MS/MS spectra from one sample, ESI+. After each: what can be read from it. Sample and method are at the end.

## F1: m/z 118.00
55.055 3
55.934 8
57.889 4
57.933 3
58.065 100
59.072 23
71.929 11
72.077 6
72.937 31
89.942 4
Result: Reads as inorganic or metal-containing ion. (p = 0.80). It comes off at 2.2 min.

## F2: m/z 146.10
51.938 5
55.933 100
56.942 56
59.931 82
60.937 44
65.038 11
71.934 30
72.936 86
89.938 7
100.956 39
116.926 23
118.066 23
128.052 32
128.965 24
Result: Reads as inorganic or metal-containing ion. (p = 0.80). It comes off at 2.2 min.

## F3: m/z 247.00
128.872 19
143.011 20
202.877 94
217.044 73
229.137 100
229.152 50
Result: Reads as inorganic or metal-containing ion. A better scan would help confirm this. (p = 0.78). It comes off at 2.2 min.

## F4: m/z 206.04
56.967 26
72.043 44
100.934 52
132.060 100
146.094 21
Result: Reads as inorganic or metal-containing ion. A better scan would help confirm this. (p = 0.78). It comes off at 2.2 min.

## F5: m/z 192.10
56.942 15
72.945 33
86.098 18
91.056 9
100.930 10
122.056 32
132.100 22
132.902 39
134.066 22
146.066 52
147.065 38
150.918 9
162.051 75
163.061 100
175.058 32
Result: Reads as inorganic or metal-containing ion. A better scan would help confirm this. (p = 0.78). It comes off at 2.2 min.

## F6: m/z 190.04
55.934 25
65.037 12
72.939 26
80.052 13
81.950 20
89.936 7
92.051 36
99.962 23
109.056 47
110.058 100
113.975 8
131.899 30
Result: Reads as inorganic or metal-containing ion. A better scan would help confirm this. (p = 0.78). It comes off at 2.2 min.

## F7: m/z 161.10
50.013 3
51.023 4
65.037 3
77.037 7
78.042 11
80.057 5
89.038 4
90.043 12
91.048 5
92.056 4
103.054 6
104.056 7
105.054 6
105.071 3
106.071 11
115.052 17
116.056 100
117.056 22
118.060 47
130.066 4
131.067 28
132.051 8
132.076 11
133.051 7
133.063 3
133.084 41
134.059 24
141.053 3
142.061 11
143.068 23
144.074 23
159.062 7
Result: Reads as inorganic or metal-containing ion. A better scan would help confirm this. (p = 0.78). It comes off at 2.2 min.

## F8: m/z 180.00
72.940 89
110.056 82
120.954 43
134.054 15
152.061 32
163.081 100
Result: Reads as inorganic or metal-containing ion. A better scan would help confirm this. (p = 0.78). It comes off at 2.2 min.

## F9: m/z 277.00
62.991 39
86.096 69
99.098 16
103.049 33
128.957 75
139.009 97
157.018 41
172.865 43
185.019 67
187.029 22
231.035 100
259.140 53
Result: Reads as inorganic or metal-containing ion. A better scan would help confirm this. (p = 0.78). It comes off at 2.2 min.

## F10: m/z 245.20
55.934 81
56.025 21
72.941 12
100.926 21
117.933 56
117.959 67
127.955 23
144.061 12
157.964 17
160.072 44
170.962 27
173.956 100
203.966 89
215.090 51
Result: Reads as inorganic or metal-containing ion. (p = 0.80). It comes off at 2.2 min.

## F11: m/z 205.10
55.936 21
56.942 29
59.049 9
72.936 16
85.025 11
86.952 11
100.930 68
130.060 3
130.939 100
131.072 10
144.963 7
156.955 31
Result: Reads as inorganic or metal-containing ion. A better scan would help confirm this. (p = 0.78). It comes off at 2.2 min.

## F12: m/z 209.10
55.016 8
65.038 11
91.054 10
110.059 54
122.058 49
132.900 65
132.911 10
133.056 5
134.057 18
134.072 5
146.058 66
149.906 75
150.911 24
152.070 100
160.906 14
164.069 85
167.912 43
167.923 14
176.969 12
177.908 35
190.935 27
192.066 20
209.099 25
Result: Reads as inorganic or metal-containing ion. A better scan would help confirm this. (p = 0.78). It comes off at 2.2 min.

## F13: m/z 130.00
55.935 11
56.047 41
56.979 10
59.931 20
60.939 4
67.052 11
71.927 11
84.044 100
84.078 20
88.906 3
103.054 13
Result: Reads as inorganic or metal-containing ion. A better scan would help confirm this. (p = 0.78). It comes off at 2.2 min.

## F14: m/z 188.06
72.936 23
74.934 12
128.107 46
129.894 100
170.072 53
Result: Reads as inorganic or metal-containing ion. A better scan would help confirm this. (p = 0.78). It comes off at 2.2 min.

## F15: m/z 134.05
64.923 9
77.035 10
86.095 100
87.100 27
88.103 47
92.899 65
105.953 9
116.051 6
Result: Reads as inorganic or metal-containing ion. A better scan would help confirm this. (p = 0.78). It comes off at 2.2 min.

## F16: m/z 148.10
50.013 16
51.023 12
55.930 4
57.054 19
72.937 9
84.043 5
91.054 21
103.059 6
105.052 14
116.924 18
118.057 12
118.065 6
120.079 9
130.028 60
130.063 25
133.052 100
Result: Reads as inorganic or metal-containing ion. A better scan would help confirm this. (p = 0.78). It comes off at 2.2 min.

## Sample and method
Organism: Mus musculus
Mass spectrometer: ABI Sciex 5600 TripleTOF
Study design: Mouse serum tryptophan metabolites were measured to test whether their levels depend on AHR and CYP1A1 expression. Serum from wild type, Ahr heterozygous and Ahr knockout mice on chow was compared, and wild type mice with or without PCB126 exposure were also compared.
Run details: genotype: wild type; treatment: none (chow diet); material: serum; chromatography: Reversed phase; ACQUITY UPLC BEH C18 (100 x 2.1mm,1.7um)
Project: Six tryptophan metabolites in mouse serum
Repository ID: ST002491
